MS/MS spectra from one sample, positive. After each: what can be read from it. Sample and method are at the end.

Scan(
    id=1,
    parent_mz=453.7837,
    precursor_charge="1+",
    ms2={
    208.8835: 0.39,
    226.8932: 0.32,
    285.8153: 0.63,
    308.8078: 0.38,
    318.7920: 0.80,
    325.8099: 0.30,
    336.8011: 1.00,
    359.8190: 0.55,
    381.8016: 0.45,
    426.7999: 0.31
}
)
Reads as inorganic or metal-containing ion. (p = 0.80). It comes off at 11.7 min.

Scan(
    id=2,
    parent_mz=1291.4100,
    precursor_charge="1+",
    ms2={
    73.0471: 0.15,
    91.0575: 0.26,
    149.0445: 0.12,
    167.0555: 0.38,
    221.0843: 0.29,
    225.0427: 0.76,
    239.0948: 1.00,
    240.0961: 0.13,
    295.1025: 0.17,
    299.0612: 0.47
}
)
Reads as siloxane background ion. (p = 0.95). It comes off at 10.8 min.

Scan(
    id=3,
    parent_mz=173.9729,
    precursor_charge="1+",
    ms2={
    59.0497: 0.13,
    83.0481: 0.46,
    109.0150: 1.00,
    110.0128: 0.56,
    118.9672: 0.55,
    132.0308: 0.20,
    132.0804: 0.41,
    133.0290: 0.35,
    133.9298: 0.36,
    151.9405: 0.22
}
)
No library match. No formula scored well. It comes off at 11.4 min.

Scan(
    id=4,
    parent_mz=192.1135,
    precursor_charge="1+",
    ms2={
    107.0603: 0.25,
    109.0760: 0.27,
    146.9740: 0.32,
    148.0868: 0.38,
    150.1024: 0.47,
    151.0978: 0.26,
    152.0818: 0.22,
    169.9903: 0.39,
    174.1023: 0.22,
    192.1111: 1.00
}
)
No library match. No formula scored well. Mass differences fit H2O to 174.1023, C2H2O to 150.1024. By mass alone: 174.1023 C10H12N3+, 152.0818 C7H10N3O+, 151.0978 C7H11N4+, 150.1024 C8H12N3+, 148.0868 C8H10N3+, 109.0760 C6H9N2+, 107.0603 C6H7N2+. It comes off at 11.8 min.

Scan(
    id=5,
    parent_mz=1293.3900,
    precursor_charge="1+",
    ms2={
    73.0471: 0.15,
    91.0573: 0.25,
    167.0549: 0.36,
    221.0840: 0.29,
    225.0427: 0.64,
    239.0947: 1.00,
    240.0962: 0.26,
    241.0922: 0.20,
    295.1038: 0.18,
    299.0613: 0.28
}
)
Reads as siloxane background ion. (p = 0.95). It comes off at 10.8 min.

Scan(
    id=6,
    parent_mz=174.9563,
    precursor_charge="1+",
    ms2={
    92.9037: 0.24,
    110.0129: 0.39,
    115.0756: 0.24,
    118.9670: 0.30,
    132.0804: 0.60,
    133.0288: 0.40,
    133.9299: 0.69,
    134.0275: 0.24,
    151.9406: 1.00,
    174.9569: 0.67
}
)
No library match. No formula scored well. It comes off at 10.9 min.

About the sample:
Species: Mus musculus
Mass spectrometer: Q Exactive
Sample: strain: C57BL/6N; extract: methanol-water (4:1); material: serum; method: C18 reverse phase, positive mode, Q Exactive; treatment: sleep deprivation
Project: ONR Primary - plasma
Repository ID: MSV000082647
